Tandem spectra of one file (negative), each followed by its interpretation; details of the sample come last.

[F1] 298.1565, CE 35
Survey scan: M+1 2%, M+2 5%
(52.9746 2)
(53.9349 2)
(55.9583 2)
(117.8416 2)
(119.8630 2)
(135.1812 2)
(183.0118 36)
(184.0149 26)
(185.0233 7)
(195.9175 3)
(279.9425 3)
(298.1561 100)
C16H25O3S-; most likely C16H26O3S as [M-H]-. No structure assigned. Likely class: Benzene and substituted derivatives. What was isolated is the M+1 isotope of that ion. Confidence 0.93. RT 587 s.

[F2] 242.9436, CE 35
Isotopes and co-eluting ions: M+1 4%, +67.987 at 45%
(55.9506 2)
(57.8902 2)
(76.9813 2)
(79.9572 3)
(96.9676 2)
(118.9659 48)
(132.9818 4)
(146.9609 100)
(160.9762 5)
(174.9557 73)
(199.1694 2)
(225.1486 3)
Likely inorganic or metal-containing ion. This scan alone may not settle the call. Confidence 0.78. RT 590 s.

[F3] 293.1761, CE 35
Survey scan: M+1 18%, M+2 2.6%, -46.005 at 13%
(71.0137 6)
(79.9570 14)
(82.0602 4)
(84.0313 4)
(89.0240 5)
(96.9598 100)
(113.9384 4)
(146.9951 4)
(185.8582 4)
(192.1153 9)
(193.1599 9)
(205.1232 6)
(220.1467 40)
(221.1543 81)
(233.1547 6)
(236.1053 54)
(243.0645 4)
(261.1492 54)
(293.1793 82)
Neutral losses: CH4O to 261.1492. Formula: undetermined. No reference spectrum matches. RT 587 s.

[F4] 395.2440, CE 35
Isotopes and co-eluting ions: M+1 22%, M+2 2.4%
(59.0135 100) C2H3O2- acetate or sugar cross-ring ion
(69.0343 3)
(78.9586 3)
(84.0176 2)
(85.0294 3)
(96.9598 9)
(102.9484 3)
(135.0660 11) C5H11O4-
(146.9384 4)
(174.9565 3)
(177.0768 5) C7H13O5-
(190.9283 4)
(191.9455 3)
(205.1599 3)
(222.1118 2)
(277.1806 17) C17H25O3- loss of C5H10O3
(305.8360 2)
(312.9387 2)
(369.3443 2)
(395.2430 41) precursor
[M-H]- of C22H36O6, probably CC(C)(C)c1cc(CCC(=O)OCC(CO)(CO)CO)cc(C(C)(C)C)c1O. Confidence 0.71. RT 588 s.
Possible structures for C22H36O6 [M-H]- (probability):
CC(C)(C)c1cc(CCC(=O)OCC(CO)(CO)CO)cc(C(C)(C)C)c1O 71%
CCCCc1cc(CCC(=O)OCC(CO)(CO)CO)cc(CCCC)c1O 3%
something else 26%

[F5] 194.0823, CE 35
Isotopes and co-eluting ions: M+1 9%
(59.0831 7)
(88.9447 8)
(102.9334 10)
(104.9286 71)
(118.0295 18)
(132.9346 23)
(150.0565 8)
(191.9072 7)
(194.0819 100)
Tentative composition C10H12NO3-. This scan alone may not settle the call. RT 590 s.

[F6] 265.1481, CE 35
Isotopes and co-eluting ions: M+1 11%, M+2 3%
(79.9570 2)
(96.9598 100) HO4S- loss of C12H24
(265.1476 56) precursor
Likely Dodecyl sulfate, CCCCCCCCCCCCOS(=O)(=O)O or a close isomer (C12H26O4S, [M-H]-). Likely class: Organic sulfuric acids and derivatives. Confidence 0.73. RT 590 s.
Possible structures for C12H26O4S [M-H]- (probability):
Dodecyl sulfate, CCCCCCCCCCCCOS(=O)(=O)O 73%
something else 27%

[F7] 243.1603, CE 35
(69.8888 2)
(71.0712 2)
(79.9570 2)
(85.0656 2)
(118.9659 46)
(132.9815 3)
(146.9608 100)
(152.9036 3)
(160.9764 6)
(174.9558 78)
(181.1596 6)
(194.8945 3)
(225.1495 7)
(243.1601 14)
Likely Brassylic acid, O=C(O)CCCCCCCCCCCC(=O)O or a close isomer (C13H24O4, [M-H]-). Much of the strong signal is not assigned to this ion. The spectrum may be mixed. RT 586 s.

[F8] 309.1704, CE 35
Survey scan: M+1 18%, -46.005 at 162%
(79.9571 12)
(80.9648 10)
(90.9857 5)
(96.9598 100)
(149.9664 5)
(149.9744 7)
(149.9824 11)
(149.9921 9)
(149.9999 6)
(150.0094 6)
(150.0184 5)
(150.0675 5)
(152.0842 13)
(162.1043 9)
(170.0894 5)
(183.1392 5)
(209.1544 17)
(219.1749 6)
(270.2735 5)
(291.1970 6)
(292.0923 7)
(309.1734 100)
Likely metal adduct ion. Confidence 0.52. RT 587 s.

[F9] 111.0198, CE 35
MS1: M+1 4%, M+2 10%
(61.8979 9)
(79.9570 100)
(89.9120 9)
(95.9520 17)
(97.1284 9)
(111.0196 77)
Likely inorganic or metal-containing ion. Confidence 0.65. RT 590 s.

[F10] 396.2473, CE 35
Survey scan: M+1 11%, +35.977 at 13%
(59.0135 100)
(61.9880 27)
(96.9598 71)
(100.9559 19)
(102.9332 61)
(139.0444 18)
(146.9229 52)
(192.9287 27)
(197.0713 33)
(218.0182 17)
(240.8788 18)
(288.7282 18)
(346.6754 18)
Ion formula C22H35O6-; adduct and structure open. What was isolated is the M+1 isotope of that ion. RT 589 s.

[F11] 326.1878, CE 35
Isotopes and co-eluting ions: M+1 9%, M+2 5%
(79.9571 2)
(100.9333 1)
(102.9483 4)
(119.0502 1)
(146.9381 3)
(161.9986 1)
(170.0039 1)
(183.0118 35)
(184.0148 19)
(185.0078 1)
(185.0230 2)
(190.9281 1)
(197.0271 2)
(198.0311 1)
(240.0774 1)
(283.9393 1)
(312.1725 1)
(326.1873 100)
Tentatively 4-dodecan-6-ylbenzenesulfonic acid, CCCCCCC(CCCCC)c1ccc(S(=O)(=O)O)cc1 or a related isomer (C18H30O3S, [M-H]-). Likely class: Benzene and substituted derivatives. What was isolated is the M+1 isotope of that ion. Confidence 0.51. RT 586 s.

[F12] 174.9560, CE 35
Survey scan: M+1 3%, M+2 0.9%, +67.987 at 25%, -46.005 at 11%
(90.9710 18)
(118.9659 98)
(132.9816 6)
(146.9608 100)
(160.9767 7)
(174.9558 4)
Likely calcium adduct ion: CaC3H3O6-. Confidence 0.89. RT 590 s.

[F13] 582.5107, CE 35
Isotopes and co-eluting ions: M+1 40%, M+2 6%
(70.0240 6)
(100.9333 65)
(130.9441 33)
(174.9559 17)
(196.7806 6)
(230.9916 48)
(237.2221 43) C16H29O-
(254.2489 15) C16H32NO-
(255.2327 14) C16H31O2-
(263.2382 12) C18H31O-
(268.9670 7)
(278.2053 6)
(280.2643 61) C18H34NO-
(311.1688 8)
(343.0865 7)
(491.1699 23)
(536.5042 100) C34H66NO3- loss of CH2O2
Ion formula C35H68NO5-; adduct and structure open. Likely class: Sphingolipids. This scan alone may not settle the call. Confidence 0.98. RT 587 s.

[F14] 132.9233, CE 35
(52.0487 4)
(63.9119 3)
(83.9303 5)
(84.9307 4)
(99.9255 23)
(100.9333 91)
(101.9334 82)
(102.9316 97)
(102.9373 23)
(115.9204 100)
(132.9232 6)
Likely inorganic or metal-containing ion. Confidence 0.80. RT 589 s.

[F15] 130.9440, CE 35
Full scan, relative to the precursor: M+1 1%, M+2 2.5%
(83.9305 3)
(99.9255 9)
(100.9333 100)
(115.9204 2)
Likely inorganic or metal-containing ion. Confidence 0.80. RT 588 s.

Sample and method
Source: Homo sapiens
Instrument: Thermo Fusion Tribrid Orbitrap
Study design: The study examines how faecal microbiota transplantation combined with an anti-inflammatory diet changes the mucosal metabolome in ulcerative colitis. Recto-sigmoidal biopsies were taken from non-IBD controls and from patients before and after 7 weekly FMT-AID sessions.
Sample metadata: material: colon biopsy; treatment: before FMT-AID; clinical group: ulcerative colitis; chromatography: Reversed phase; ACQUITY UPLC CSH C18 (100 x 1 mm, 1.7 um); factor: Pre-FMT
Title: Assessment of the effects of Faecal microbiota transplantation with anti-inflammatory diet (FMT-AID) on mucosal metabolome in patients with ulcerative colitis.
